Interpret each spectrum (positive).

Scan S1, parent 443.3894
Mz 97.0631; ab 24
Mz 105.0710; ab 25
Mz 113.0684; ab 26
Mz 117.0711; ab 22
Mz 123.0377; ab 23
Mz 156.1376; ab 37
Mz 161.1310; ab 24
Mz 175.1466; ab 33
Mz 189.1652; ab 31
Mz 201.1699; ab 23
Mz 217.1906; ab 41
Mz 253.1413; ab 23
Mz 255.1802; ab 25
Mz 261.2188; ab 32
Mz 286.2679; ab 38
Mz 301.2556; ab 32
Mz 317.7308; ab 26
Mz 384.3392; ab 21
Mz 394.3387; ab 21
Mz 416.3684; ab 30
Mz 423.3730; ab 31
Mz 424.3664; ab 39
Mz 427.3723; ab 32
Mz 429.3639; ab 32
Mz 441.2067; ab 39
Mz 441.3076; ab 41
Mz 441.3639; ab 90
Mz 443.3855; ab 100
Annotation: Best ion formula, uncertain: C30H51O2+. A better scan would help confirm this. Elutes at 8.5 min.

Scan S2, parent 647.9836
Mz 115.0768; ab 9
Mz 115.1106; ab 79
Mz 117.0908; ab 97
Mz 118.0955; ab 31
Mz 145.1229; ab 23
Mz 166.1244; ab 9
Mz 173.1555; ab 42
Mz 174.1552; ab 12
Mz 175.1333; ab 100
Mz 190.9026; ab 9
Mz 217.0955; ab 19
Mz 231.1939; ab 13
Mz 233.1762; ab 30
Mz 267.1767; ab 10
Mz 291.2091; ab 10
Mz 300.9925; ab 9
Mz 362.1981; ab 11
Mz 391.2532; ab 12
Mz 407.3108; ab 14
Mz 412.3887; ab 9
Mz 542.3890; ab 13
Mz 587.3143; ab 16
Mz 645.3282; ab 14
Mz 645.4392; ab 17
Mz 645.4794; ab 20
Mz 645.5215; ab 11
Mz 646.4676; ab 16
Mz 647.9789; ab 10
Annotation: Low-mass fragments fit 117.0908 C6H13O2+. Elutes at 8.8 min.

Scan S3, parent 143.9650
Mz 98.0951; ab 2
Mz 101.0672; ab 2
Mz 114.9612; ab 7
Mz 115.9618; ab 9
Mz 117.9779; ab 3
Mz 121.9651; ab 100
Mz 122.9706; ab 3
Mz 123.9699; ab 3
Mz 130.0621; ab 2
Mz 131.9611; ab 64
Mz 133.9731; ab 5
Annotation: Likely inorganic or metal-containing ion. Estimated probability 0.80. Elutes at 10.0 min.
